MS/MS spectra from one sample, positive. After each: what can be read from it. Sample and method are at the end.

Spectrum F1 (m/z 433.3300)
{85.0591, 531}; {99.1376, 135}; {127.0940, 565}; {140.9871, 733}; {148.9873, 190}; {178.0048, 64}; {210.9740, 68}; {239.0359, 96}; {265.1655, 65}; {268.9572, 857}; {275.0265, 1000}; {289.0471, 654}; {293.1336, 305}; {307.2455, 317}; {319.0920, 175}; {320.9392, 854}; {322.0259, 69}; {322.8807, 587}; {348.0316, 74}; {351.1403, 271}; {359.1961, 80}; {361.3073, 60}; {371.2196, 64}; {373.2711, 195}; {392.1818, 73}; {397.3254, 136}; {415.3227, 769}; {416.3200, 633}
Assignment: Tentative composition C27H45O4+. Much of the strong signal is not assigned to this ion. Retention 89.8 min.

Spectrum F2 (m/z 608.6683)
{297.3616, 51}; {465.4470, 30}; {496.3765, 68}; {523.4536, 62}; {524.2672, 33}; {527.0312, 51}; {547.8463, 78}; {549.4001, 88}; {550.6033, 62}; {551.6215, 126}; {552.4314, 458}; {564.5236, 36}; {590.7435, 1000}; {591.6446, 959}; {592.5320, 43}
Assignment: Tentative composition C41H86NO+. A better scan would help confirm this. Retention 89.8 min.

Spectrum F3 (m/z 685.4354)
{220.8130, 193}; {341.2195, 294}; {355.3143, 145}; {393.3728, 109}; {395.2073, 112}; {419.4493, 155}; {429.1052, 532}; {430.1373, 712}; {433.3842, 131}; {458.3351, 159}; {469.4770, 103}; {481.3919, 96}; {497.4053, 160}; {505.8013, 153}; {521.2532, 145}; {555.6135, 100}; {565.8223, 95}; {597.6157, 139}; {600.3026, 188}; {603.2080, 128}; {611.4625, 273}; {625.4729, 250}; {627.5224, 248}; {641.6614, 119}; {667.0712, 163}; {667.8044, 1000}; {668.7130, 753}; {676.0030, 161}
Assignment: The ion is C42H63NaO4P+. This ion alone may not settle the call. Retention 89.8 min.

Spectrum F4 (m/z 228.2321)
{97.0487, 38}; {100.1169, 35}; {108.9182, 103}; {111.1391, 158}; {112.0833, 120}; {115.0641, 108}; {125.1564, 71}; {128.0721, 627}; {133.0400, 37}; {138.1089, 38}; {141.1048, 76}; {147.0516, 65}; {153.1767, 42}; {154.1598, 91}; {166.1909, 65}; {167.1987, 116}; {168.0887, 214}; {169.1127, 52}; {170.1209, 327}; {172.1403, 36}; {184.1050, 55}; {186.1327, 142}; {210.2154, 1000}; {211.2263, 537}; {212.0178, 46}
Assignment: Tentative composition C14H30NO+. A better scan would help confirm this. Much of the strong signal is not assigned to this ion. Retention 90.0 min.

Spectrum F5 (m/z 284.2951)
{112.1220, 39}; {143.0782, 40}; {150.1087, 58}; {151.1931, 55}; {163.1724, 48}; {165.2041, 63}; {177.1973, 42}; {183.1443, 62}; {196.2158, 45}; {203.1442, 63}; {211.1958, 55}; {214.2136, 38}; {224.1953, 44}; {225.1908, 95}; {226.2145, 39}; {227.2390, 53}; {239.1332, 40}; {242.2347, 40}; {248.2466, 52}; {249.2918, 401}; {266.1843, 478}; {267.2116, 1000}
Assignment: Tentative composition C18H38NO+. A better scan would help confirm this. Much of the strong signal is not assigned to this ion. Retention 90.0 min.

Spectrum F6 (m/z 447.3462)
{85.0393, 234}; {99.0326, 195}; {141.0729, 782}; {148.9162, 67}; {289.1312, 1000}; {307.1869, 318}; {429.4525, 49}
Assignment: Tentative composition C28H47O4+. A better scan would help confirm this. Much of the strong signal is not assigned to this ion. Retention 89.9 min.

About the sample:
Organism or sample type: Homo sapiens
Mass spectrometer: LTQ Orbitrap Velos
Material: Calu-3 2B4 cells
Treatment: MERS-CoV delta16 mutant infection
Method: lipidomics, positive mode
Time: 18 hours
Project: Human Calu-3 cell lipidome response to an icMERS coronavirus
